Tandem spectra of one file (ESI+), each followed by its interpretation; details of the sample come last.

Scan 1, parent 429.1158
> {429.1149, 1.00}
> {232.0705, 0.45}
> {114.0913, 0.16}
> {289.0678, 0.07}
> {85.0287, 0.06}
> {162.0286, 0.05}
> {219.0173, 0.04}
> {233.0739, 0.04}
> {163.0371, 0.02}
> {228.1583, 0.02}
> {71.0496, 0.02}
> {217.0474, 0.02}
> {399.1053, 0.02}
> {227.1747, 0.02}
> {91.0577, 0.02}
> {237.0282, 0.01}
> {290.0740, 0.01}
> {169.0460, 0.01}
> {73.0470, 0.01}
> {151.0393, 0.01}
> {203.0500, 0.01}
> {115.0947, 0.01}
Low-mass fragments fit 114.0913 C6H12NO+, 85.0287 C4H5O2+. RT = 141 s

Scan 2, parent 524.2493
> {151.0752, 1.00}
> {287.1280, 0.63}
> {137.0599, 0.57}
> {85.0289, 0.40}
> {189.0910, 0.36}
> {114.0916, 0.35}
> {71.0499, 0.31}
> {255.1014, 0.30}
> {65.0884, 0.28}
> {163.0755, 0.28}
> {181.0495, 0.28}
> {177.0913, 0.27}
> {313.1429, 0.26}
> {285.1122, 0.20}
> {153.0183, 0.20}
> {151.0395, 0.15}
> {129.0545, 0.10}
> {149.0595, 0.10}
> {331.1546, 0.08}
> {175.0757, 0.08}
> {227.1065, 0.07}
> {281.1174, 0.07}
Low-mass fragments fit 114.0916 C6H12NO+, 85.0289 C4H5O2+, 71.0499 C4H7O+. RT = 142 s

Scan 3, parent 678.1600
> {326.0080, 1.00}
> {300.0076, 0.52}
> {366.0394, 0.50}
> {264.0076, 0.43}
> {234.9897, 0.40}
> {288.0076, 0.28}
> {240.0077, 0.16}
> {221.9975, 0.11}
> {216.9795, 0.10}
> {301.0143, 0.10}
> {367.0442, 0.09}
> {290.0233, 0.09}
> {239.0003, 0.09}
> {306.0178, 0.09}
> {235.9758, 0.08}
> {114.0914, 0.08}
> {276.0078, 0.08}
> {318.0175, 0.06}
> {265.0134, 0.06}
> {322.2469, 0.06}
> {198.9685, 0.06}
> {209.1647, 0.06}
Low-mass fragments fit 114.0914 C6H12NO+. RT = 142 s

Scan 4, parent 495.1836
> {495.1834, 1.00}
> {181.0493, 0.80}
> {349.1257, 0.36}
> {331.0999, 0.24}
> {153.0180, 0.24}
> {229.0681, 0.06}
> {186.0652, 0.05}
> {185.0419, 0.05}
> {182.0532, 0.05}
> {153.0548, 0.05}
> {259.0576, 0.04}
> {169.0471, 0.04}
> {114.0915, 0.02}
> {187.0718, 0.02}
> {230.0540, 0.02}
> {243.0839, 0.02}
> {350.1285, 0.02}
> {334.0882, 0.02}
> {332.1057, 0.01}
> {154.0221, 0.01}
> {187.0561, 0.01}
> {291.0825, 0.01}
Low-mass fragments fit 153.0548 C8H9O3+. RT = 145 s

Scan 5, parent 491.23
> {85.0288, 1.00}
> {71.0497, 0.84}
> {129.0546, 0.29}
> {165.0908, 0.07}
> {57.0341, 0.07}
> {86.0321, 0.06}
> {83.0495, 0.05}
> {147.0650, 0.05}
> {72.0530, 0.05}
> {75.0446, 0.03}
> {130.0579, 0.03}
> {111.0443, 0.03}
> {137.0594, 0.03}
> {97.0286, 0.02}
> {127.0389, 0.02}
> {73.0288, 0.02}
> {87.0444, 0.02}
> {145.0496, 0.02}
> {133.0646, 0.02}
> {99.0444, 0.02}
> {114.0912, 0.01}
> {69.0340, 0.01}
C22H36NO11+; most likely C22H32O11 as [M+NH4]+. No structure assigned. The selected precursor is its M+1 isotope peak. Confidence 0.76. RT = 145 s

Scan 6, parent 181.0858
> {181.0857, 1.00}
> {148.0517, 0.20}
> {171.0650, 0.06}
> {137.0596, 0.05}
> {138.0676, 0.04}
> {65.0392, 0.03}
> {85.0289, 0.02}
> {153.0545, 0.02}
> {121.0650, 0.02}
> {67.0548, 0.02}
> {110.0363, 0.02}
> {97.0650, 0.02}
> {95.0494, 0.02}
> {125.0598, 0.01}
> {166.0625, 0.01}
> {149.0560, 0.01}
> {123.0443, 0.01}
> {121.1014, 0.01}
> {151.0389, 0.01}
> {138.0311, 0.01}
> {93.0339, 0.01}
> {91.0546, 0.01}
Low-mass fragments fit 125.0598 C7H9O2+, 123.0443 C7H7O2+, 121.0650 C8H9O+, 97.0650 C6H9O+, 95.0494 C6H7O+, 93.0339 C6H5O+, 91.0546 C7H7+, 85.0289 C4H5O2+, 67.0548 C5H7+, 65.0392 C5H5+. RT = 148 s

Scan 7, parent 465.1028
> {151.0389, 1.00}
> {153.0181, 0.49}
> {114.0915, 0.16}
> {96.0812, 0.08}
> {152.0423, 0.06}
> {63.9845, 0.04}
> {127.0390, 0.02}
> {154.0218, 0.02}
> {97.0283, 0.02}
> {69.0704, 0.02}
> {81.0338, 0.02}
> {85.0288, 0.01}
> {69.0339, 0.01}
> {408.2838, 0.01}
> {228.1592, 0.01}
Low-mass fragments fit 114.0915 C6H12NO+, 96.0812 C6H10N+. RT = 148 s

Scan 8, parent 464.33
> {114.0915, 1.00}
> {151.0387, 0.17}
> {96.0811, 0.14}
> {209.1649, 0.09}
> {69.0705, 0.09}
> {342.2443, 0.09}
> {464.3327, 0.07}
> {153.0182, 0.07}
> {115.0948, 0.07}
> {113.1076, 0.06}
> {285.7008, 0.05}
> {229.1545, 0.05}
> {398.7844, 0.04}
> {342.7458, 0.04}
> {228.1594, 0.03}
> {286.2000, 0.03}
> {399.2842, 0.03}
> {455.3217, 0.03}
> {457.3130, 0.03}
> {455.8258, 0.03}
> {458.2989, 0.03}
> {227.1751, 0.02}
Low-mass fragments fit 114.0915 C6H12NO+, 113.1076 C6H13N2+, 96.0811 C6H10N+, 69.0705 C5H9+. RT = 151 s

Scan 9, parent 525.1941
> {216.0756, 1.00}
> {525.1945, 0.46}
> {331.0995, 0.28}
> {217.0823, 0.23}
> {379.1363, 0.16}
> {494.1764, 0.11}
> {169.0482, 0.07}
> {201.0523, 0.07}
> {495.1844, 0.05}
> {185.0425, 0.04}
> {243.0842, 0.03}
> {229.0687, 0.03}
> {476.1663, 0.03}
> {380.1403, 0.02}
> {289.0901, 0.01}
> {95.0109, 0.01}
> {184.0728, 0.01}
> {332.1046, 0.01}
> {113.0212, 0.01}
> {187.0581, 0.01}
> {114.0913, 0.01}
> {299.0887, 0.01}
Unknown. RT = 152 s

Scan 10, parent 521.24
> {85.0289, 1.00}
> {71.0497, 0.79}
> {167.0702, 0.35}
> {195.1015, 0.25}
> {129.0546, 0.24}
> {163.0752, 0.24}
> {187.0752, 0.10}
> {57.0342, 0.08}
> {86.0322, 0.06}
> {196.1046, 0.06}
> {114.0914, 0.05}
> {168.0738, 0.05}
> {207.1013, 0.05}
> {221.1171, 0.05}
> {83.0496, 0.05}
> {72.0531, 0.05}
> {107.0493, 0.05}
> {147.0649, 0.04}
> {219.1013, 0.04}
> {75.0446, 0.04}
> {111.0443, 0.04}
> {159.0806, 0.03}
Tentative composition C23H38NO12+. The selected precursor is its M+1 isotope peak. Confidence 0.68. RT = 152 s

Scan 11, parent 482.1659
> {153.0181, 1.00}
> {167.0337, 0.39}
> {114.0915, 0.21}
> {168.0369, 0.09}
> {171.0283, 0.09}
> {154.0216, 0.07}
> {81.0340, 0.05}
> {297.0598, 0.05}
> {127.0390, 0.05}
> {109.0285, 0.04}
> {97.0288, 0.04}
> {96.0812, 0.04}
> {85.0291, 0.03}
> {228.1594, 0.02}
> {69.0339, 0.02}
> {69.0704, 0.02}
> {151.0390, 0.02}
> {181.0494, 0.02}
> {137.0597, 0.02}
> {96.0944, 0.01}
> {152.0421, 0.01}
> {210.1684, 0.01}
Low-mass fragments fit 114.0915 C6H12NO+, 81.0340 C5H5O+. RT = 154 s

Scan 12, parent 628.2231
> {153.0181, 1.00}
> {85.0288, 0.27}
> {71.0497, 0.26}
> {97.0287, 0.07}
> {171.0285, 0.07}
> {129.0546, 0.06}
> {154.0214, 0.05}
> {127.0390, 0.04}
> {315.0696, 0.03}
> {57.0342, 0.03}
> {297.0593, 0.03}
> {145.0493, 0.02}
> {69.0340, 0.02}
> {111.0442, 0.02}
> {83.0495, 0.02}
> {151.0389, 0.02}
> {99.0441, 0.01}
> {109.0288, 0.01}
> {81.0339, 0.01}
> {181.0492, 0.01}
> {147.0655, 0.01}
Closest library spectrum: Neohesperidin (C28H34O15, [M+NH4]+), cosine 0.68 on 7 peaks; too weak to name it. Low-mass fragments fit 129.0546 C6H9O3+, 97.0287 C5H5O2+, 85.0288 C4H5O2+, 71.0497 C4H7O+. RT = 155 s

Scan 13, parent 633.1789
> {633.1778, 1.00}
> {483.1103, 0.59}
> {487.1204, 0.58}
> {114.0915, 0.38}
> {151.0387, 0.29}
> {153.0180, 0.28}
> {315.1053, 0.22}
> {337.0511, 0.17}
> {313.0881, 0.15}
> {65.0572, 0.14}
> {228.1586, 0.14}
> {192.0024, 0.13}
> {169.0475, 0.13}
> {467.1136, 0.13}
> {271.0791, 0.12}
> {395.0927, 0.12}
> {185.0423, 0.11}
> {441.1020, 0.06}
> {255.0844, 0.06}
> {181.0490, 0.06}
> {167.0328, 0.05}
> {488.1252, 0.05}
Low-mass fragments fit 114.0915 C6H12NO+. RT = 156 s

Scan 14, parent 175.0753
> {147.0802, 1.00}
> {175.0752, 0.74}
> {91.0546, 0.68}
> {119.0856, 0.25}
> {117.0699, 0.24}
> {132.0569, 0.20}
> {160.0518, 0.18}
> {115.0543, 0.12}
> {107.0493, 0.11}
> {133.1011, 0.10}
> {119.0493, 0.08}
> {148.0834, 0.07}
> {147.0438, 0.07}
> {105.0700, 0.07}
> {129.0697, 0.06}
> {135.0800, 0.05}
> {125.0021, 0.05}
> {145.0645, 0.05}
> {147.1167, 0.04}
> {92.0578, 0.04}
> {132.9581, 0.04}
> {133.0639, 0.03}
Low-mass fragments fit 129.0697 C10H9+, 119.0856 C9H11+, 117.0699 C9H9+, 115.0543 C9H7+, 107.0493 C7H7O+, 105.0700 C8H9+, 91.0546 C7H7+. Often a marker: 91.0546 (benzyl or tropylium); isomers are possible. RT = 158 s

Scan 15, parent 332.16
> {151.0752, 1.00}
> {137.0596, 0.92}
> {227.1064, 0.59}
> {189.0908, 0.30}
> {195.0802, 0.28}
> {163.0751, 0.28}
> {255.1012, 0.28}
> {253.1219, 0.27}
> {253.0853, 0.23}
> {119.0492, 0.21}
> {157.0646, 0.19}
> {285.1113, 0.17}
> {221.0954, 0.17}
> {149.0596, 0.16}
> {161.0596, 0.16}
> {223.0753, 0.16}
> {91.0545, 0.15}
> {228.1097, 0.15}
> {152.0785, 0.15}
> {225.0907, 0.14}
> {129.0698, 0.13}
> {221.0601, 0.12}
Likely calcium adduct ion: CaC11H29N2O5Na+. Confidence 0.57. RT = 159 s

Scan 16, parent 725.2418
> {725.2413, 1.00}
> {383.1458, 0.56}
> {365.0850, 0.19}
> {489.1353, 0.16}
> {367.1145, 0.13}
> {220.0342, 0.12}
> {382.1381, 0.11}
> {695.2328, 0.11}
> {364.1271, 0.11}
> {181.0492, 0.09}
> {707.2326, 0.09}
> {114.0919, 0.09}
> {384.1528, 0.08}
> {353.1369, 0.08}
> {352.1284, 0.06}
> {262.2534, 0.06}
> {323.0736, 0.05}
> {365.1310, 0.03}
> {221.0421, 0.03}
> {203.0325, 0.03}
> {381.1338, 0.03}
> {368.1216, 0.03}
Low-mass fragments fit 114.0919 C6H12NO+. RT = 161 s

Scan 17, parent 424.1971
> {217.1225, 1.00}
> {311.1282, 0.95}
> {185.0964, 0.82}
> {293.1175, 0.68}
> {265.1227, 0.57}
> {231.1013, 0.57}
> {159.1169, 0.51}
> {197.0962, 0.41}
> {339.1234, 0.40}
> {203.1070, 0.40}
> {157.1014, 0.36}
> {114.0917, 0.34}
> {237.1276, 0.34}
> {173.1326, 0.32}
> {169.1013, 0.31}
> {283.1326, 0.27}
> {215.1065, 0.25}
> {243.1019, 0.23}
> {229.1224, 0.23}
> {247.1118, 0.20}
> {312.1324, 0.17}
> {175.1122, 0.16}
Low-mass fragments fit 173.1326 C13H17+, 169.1013 C13H13+, 159.1169 C12H15+, 157.1014 C12H13+, 114.0917 C6H12NO+. RT = 161 s

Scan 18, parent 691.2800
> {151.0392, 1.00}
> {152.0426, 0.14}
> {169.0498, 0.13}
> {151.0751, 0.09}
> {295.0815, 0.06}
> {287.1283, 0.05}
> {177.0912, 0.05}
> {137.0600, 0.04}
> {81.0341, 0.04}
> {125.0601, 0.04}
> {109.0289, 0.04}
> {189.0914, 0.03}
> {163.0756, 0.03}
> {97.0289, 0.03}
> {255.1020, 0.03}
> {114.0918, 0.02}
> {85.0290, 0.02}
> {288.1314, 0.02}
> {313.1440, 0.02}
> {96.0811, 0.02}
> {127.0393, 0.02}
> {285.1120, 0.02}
C34H44NO14+; most likely C34H40O14 as [M+NH4]+. No structure assigned. The selected precursor is its M+1 isotope peak. Confidence 0.85. RT = 163 s

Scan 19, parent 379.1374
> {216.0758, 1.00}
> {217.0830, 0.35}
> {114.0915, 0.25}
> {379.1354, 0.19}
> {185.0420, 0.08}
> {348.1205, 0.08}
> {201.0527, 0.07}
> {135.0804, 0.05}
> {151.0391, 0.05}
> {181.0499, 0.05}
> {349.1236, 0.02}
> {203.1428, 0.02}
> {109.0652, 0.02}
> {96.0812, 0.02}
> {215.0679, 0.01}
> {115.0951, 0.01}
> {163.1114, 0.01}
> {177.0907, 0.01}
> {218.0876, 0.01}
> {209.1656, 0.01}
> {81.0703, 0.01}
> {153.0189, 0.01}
Low-mass fragments fit 135.0804 C9H11O+, 114.0915 C6H12NO+. RT = 164 s

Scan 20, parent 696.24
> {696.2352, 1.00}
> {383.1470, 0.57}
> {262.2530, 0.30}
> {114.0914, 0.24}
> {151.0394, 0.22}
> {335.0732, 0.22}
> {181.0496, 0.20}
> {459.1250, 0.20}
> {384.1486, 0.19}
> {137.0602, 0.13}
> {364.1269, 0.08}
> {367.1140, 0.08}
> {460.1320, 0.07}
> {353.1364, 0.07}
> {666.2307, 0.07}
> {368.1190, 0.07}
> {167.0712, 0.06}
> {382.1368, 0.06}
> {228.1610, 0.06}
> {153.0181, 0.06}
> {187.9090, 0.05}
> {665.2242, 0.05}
Low-mass fragments fit 167.0712 C9H11O3+, 137.0602 C8H9O2+, 114.0914 C6H12NO+. RT = 164 s

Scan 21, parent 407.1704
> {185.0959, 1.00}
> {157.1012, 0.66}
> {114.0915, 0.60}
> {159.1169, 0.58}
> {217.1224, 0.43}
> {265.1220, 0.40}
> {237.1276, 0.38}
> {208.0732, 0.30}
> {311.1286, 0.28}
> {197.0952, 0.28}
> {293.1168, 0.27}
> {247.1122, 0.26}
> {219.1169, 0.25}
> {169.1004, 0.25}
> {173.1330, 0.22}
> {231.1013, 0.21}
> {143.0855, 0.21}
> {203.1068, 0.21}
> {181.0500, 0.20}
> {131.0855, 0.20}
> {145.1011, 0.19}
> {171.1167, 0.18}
Low-mass fragments fit 173.1330 C13H17+, 171.1167 C13H15+, 159.1169 C12H15+, 157.1012 C12H13+, 145.1011 C11H13+, 143.0855 C11H11+, 131.0855 C10H11+, 114.0915 C6H12NO+. RT = 165 s

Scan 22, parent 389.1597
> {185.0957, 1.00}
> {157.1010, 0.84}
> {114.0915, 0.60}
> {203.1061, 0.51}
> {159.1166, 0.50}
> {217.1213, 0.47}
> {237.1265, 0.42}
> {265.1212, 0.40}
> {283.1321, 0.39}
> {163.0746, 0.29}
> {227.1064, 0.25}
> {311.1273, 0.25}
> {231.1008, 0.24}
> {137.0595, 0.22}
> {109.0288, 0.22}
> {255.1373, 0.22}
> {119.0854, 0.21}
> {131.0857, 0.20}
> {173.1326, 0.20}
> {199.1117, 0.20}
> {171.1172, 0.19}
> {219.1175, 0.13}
Low-mass fragments fit 173.1326 C13H17+, 171.1172 C13H15+, 159.1166 C12H15+, 157.1010 C12H13+, 131.0857 C10H11+, 119.0854 C9H11+, 114.0915 C6H12NO+, 109.0288 C6H5O2+. RT = 165 s

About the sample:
Sample origin: Euphorbiaceae
MS platform: Q-Exactive Plus
Preparation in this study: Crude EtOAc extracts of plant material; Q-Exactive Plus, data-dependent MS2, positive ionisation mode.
Extract: ethyl acetate
Material: plant crude extract
Method: Q-Exactive Plus, ddMS2, positive mode
Setting: New Caledonia
Title: New Caledonian Euphorbiaceae part1
Repository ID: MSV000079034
